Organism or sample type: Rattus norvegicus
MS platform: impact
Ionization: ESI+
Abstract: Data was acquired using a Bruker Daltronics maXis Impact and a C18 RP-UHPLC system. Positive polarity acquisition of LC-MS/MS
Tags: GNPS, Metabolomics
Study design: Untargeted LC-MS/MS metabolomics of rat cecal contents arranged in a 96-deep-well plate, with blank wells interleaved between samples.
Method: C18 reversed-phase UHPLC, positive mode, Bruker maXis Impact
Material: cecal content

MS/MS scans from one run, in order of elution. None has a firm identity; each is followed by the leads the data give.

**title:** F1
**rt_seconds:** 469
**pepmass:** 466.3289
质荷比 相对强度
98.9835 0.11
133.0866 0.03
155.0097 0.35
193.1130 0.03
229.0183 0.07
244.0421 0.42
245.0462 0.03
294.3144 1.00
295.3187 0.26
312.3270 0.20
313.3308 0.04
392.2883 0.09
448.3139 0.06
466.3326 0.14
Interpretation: Ion formula C23H49NO6P+; adduct and structure open.

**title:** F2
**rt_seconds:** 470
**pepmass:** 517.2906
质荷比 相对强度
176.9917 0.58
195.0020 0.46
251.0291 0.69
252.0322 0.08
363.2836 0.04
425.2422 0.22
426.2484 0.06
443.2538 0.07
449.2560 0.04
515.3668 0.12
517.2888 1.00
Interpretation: Tentatively the lipid LPG O-18:2 (C24H47O8P, [M+Na]+). (p = 0.65).
Fragment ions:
  176.9917 C3H7NaO5P+
  195.0020 C3H9NaO6P+
  251.0291 C6H13NaO7P+
  425.2422 C21H39NaO5P+ (loss of C3H8O3)
  443.2538 C21H41NaO6P+ (loss of C3H6O2)
  517.2888 C24H47NaO8P+ (precursor)

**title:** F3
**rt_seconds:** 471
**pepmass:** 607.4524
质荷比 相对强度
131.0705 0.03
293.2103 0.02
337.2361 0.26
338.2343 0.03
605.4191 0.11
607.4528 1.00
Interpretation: Tentative composition C34H64NaO7+.
Fragment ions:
  131.0705 C6H11O3+
  293.2103 C18H29O3+
  607.4528 C34H64NaO7+ (precursor)

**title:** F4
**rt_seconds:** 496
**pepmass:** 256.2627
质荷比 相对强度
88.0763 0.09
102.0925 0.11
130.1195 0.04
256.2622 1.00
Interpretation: Ion formula C16H34NO+; adduct and structure open. This scan alone may not settle the call.

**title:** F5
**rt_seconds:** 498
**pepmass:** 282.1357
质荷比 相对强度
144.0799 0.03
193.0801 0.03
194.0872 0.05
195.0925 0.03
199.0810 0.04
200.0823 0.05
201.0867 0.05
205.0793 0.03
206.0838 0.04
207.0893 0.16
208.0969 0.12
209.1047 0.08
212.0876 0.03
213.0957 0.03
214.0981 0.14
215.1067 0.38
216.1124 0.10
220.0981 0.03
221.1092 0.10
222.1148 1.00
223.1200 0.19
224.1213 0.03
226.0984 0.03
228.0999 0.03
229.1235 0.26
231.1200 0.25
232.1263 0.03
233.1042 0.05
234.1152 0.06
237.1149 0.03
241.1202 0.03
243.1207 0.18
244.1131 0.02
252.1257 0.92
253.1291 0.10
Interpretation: Precursor loses CH2O to 252.1257, C2H4O2 to 222.1148.

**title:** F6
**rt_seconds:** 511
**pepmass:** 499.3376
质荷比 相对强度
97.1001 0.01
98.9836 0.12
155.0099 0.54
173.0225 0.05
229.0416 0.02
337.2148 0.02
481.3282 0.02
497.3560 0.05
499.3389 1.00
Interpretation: Tentatively the lipid LPG O-18:0 (C24H51O8P, [M+H]+). (p = 0.66).
Fragment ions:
  98.9836 H4O4P+
  155.0099 C3H8O5P+
  481.3282 C24H50O7P+ (loss of H2O)
  499.3389 C24H52O8P+ (precursor)

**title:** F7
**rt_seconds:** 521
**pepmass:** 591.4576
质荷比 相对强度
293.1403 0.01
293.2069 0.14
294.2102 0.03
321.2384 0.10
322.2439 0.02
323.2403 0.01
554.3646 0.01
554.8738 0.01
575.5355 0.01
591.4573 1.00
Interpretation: Tentative composition C34H64NaO6+. This scan alone may not settle the call.

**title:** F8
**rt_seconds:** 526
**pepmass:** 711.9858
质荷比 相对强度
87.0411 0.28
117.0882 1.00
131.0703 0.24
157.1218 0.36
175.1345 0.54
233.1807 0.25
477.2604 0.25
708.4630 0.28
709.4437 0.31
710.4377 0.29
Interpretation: Small ions: 157.1218 C9H17O2+, 131.0703 C6H11O3+.

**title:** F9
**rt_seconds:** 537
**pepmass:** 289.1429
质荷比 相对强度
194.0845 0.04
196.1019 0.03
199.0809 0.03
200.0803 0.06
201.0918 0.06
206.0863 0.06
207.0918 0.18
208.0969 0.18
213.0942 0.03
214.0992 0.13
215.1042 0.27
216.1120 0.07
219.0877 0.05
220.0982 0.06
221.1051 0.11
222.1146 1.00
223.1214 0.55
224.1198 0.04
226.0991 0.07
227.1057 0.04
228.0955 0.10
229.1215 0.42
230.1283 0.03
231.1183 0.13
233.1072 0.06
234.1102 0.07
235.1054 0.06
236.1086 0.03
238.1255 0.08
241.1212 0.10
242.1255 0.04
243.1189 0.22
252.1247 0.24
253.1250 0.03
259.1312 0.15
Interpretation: Precursor loses CH2O to 259.1312, C2H4O2 to 229.1215.

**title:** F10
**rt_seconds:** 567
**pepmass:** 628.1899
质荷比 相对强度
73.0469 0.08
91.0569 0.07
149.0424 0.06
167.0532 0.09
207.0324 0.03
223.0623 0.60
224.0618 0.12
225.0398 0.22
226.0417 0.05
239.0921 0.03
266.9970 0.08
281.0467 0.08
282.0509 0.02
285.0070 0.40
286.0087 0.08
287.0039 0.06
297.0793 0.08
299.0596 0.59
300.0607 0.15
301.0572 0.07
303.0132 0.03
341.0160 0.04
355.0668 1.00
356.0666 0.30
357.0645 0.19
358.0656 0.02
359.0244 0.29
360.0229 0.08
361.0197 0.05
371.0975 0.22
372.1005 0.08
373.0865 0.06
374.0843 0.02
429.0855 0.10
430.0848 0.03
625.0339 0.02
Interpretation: Likely siloxane background ion. (p = 0.95)

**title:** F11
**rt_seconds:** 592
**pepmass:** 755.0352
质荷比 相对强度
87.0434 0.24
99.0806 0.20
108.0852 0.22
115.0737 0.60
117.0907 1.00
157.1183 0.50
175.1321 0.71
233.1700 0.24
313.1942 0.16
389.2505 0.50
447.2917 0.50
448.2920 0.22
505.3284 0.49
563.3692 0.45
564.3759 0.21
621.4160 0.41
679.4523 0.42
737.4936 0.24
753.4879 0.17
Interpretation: Small ions: 117.0907 C6H13O2+, 99.0806 C6H11O+.

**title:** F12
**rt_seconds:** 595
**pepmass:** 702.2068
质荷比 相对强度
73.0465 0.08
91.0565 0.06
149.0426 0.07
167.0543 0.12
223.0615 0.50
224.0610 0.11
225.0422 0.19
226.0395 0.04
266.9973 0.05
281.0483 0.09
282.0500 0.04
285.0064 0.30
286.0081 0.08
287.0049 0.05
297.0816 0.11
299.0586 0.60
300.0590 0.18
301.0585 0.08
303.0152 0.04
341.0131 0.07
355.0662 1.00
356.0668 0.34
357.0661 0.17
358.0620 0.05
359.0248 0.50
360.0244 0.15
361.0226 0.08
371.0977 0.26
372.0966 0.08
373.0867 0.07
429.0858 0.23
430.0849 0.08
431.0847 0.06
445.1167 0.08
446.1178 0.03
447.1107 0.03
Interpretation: Likely siloxane background ion. (p = 0.95)

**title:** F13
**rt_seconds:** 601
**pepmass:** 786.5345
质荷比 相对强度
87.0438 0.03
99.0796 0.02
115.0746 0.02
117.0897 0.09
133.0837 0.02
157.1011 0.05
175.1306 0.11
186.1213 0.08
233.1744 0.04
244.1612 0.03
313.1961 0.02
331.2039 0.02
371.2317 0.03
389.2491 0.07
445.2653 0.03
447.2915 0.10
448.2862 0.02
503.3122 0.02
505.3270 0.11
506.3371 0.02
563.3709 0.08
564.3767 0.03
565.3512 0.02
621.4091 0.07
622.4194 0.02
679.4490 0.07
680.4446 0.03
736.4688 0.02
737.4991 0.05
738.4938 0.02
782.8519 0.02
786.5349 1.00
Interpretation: Small ions: 157.1011 C12H13+, 87.0438 C4H7O2+.

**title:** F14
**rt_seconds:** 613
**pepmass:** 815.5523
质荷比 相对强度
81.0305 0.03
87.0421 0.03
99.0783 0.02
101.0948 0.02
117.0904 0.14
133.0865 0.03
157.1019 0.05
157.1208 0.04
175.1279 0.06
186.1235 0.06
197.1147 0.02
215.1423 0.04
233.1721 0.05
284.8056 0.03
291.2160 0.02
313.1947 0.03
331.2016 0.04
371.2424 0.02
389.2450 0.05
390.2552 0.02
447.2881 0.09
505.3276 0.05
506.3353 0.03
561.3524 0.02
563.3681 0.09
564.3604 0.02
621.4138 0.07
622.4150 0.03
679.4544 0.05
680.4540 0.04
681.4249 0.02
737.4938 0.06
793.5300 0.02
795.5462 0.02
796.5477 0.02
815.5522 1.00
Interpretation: Precursor loses HF to 795.5462. Small ions: 133.0865 C6H13O3+. Often a marker: 133.0865 (polyethylene glycol unit); isomers are possible.

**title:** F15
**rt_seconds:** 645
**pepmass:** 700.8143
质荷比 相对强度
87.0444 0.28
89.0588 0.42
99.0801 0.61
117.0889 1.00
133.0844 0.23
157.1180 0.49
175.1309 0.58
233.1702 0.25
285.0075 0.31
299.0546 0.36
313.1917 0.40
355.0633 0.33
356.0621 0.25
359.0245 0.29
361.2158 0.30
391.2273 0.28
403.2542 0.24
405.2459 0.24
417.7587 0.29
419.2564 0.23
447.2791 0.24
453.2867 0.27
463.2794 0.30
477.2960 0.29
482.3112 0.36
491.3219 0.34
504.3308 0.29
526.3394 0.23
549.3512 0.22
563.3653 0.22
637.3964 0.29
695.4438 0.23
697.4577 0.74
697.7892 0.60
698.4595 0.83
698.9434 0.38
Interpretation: Small ions: 99.0801 C6H11O+, 87.0444 C4H7O2+.

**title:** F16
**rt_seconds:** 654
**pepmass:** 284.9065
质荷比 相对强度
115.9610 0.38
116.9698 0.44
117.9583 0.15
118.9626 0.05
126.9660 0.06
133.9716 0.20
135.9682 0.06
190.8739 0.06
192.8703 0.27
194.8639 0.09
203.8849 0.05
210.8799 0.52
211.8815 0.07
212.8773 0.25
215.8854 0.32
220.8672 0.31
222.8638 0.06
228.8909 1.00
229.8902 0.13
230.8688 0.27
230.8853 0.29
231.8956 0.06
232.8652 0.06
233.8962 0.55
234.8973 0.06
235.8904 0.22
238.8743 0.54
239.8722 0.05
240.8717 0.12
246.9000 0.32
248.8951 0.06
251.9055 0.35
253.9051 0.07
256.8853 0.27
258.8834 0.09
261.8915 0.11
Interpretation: Likely inorganic or metal-containing ion. (p = 0.80)
